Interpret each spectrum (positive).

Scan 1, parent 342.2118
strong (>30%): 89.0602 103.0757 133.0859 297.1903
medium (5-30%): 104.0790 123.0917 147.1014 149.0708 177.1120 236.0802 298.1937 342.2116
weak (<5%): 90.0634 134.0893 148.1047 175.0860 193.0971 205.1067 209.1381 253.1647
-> Tentatively COCCOCCOCCOCCOCCOCCOC=O or a related isomer (C14H28O8, [M+NH4]+). Observed at 2.5 min.
Fragment ions: 89.0602 C4H9O2+ | 103.0757 C5H11O2+ | 147.1014 C7H15O3+ | 177.1120 C8H17O4+ | 297.1903 C13H29O7+ | 342.2116 C14H32NO8+ precursor
Structure candidates for C14H28O8 [M+NH4]+, most likely first: COCCOCCOCCOCCOCCOCCOC=O 0.33 | none of these 0.67

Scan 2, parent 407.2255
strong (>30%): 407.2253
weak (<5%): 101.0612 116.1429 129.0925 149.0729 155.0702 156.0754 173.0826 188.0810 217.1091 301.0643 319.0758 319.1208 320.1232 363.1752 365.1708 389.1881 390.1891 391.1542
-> The ion is C17H36NaO9+. This ion alone may not settle the call. Observed at 2.5 min.

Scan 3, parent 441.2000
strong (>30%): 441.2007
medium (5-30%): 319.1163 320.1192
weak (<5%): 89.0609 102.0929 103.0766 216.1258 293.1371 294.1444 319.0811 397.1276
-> Tentatively Cc1ccc(NC(=O)NC(C)c2ccccn2)cc1NC(=O)NC(C)c1ccccn1 or a related isomer (C23H26N6O2, [M+Na]+). Likely class: Benzene and substituted derivatives. This ion alone may not settle the call. Observed at 2.5 min.
Fragment ions: 102.0929 C5H12NO+ | 216.1258 C11H14N5+ | 441.2007 C23H26N6NaO2+ precursor

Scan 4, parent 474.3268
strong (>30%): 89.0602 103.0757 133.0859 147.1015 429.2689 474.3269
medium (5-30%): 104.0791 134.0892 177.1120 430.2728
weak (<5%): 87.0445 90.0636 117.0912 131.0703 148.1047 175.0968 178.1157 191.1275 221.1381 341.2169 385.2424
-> C21H48NO10+; most likely C21H44O10 as [M+NH4]+. No structure assigned. Likely class: Organooxygen compounds. A better scan would help confirm this. Observed at 2.5 min.
Fragment ions: 87.0445 C4H7O2+ | 89.0602 C4H9O2+ | 103.0757 C5H11O2+ | 147.1015 C7H15O3+ | 177.1120 C8H17O4+ | 429.2689 C19H41O10+ | 474.3269 C21H48NO10+ precursor

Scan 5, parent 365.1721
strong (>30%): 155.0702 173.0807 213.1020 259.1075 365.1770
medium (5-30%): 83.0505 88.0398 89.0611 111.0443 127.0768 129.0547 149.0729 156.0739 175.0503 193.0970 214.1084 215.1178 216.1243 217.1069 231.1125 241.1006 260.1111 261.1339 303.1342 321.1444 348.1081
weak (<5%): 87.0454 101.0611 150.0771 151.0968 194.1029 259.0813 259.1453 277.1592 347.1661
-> C18H25N2O6+; most likely C18H24N2O6 as [M+H]+. No structure assigned. Observed at 2.6 min.
Fragment ions: 83.0505 C5H7O+ | 87.0454 C4H7O2+ | 88.0398 C3H6NO2+ | 89.0611 C4H9O2+ | 111.0443 C6H7O2+ | 127.0768 C7H11O2+ | 129.0547 C6H9O3+ | 149.0729 C8H9N2O+ | 175.0503 C9H7N2O2+ | 193.0970 C10H13N2O2+ | 213.1020 C13H13N2O+ | 214.1084 C10H16NO4+ | 215.1178 C13H15N2O+ | 216.1243 C10H18NO4+ | 217.1069 C10H17O5+ | 231.1125 C13H15N2O2+ | 259.1075 C14H15N2O3+ | 261.1339 C12H21O6+ | 303.1342 C16H19N2O4+ | 321.1444 C16H21N2O5+

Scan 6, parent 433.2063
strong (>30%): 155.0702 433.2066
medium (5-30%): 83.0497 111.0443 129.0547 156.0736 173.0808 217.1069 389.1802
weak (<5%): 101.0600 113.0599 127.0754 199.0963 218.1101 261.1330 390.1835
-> Tentatively 1,4,7,14,17,20-hexaoxacyclohexacosane-8,13,21,26-tetrone, O=C1CCCCC(=O)OCCOCCOC(=O)CCCCC(=O)OCCOCCO1 (C20H32O10, [M+H]+). Likely class: Carboxylic acids and derivatives. Observed at 2.6 min.
Fragment ions: 83.0497 C5H7O+ | 111.0443 C6H7O2+ | 127.0754 C7H11O2+ | 129.0547 C6H9O3+ | 217.1069 C10H17O5+ | 389.1802 C18H29O9+ | 433.2066 C20H33O10+ precursor
Structure candidates for C20H32O10 [M+H]+, most likely first: 1,4,7,14,17,20-hexaoxacyclohexacosane-8,13,21,26-tetrone, O=C1CCCCC(=O)OCCOCCOC(=O)CCCCC(=O)OCCOCCO1 0.67 | none of these 0.33

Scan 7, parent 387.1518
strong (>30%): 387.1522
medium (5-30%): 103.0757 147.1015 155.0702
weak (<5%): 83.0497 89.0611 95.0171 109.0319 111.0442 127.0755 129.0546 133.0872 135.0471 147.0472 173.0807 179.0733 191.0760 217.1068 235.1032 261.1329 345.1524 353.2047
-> Ion formula probably C18H24N2NaO6+. This ion alone may not settle the call. Observed at 2.6 min.
Fragment ions: 83.0497 C5H7O+ | 89.0611 C4H9O2+ | 103.0757 C5H11O2+ | 111.0442 C6H7O2+ | 127.0755 C7H11O2+ | 129.0546 C6H9O3+ | 147.1015 C7H15O3+ | 235.1032 C10H16N2NaO3+ | 387.1522 C18H24N2NaO6+ precursor

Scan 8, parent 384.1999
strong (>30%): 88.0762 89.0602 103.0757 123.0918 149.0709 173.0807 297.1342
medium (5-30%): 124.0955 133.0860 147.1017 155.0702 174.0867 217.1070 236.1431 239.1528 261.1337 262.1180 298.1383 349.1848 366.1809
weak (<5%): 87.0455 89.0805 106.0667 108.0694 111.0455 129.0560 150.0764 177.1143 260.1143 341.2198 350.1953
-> Ion formula probably C19H30NO7+. This ion alone may not settle the call. Observed at 2.6 min.
Fragment ions: 87.0455 C4H7O2+ | 88.0762 C4H10NO+ | 89.0602 C4H9O2+ | 103.0757 C5H11O2+ | 111.0455 C6H7O2+ | 147.1017 C7H15O3+ | 177.1143 C8H17O4+ | 217.1070 C10H17O5+ | 236.1431 C17H18N+ | 261.1337 C12H21O6+ | 297.1342 C15H21O6+

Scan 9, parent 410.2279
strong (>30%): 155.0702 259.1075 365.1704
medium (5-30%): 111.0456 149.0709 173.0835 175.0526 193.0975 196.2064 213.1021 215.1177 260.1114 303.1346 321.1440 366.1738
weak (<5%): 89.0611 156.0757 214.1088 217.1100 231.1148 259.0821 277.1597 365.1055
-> Ion formula probably C20H32N3O6+. Observed at 2.6 min.
Fragment ions: 111.0456 C6H7O2+ | 149.0709 C8H9N2O+ | 175.0526 C9H7N2O2+ | 193.0975 C10H13N2O2+ | 196.2064 C13H26N+ | 213.1021 C13H13N2O+ | 215.1177 C13H15N2O+ | 321.1440 C16H21N2O5+ | 365.1704 C18H25N2O6+

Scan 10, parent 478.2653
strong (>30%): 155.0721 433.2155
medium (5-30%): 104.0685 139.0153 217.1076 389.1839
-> Ion formula probably C20H41NNaO10+. This ion alone may not settle the call. Observed at 2.6 min.

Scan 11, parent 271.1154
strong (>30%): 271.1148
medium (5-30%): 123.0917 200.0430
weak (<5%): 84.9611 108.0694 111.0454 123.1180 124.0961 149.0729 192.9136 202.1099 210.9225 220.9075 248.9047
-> The ion is C11H20NaO6+. This ion alone may not settle the call. Observed at 2.6 min.

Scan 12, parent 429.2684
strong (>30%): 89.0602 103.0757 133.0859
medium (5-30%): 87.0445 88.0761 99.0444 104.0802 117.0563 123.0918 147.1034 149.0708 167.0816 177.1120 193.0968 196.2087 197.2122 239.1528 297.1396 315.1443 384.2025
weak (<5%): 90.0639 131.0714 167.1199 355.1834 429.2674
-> Tentatively nonaethylene glycol monomethyl ether, COCCOCCOCCOCCOCCOCCOCCOCCOCCO or a related isomer (C19H40O10, [M+H]+). Observed at 2.6 min.
Fragment ions: 87.0445 C4H7O2+ | 89.0602 C4H9O2+ | 99.0444 C5H7O2+ | 103.0757 C5H11O2+ | 117.0563 C5H9O3+ | 147.1034 C7H15O3+ | 177.1120 C8H17O4+ | 429.2674 C19H41O10+ precursor
Structure candidates for C19H40O10 [M+H]+, most likely first: nonaethylene glycol monomethyl ether, COCCOCCOCCOCCOCCOCCOCCOCCOCCO 0.34 | none of these 0.66

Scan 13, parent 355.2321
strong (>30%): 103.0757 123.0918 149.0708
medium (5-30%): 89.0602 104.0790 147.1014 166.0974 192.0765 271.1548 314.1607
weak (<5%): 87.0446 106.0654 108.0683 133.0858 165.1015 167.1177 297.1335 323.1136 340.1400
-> The ion is C16H35O8+. Some main peaks are unassigned, so the spectrum may be mixed. Observed at 2.6 min.

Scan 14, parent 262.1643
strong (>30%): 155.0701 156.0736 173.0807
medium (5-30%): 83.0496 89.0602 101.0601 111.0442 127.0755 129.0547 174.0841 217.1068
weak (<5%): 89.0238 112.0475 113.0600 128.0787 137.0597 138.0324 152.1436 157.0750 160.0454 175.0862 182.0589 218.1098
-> Ion formula probably C12H24NO5+. A better scan would help confirm this. Some main peaks are unassigned, so the spectrum may be mixed. Observed at 2.7 min.

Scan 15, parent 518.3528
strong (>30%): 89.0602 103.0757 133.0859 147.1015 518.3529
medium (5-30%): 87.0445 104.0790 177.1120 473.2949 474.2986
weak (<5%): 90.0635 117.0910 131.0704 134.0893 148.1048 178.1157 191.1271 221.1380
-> Precursor loses C2H7N to 473.2949. Small ions: 89.0602 C4H9O2+, 87.0445 C4H7O2+. Formula: undetermined. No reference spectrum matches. Observed at 2.7 min.

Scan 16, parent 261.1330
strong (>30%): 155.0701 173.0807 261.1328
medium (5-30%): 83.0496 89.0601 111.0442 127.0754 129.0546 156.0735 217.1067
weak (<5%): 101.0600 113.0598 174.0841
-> Probably not a sample metabolite as such: magnesium adduct ion, MgC12H19N3O2+. Observed at 2.7 min.

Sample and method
Species: Homo sapiens
Mass spectrometer: Q Exactive
Study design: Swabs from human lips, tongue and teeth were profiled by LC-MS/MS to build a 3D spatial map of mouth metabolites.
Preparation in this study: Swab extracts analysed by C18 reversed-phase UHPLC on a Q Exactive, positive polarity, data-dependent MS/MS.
Method: C18 RP-UHPLC, Q Exactive, positive mode
Material: mouth swab
Project: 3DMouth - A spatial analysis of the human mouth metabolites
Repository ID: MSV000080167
